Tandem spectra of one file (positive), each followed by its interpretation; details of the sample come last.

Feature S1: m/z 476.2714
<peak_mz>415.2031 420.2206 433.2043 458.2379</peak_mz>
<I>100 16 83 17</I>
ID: Composition C21H44NNaO7P+; not identified further. A better scan would help confirm this. Some main peaks are unassigned, so the spectrum may be mixed. Eluted at 19.1 min.

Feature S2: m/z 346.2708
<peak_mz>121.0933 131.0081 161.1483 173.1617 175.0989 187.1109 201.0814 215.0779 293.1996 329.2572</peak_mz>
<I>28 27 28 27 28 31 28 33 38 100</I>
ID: Tentative composition C22H36NO2+. Some main peaks are unassigned, so the spectrum may be mixed. Eluted at 19.0 min.

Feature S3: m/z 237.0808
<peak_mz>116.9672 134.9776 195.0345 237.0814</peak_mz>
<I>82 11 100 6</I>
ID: Likely calcium adduct ion: CaC8H21O3S+. Eluted at 19.0 min.

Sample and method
Species: Mus musculus
Preparation in this study: Modified Folch chloroform-methanol-water extraction; lipid layer in methanol; nanoUPLC HSS T3 column, 90 min gradient; Velos Orbitrap, HCD and CID, positive mode.
Sample metadata: material: lung; method: LC-MS/MS lipidomics, HSS T3 column, Velos Orbitrap, positive mode; strain: C57BL/6J
Study: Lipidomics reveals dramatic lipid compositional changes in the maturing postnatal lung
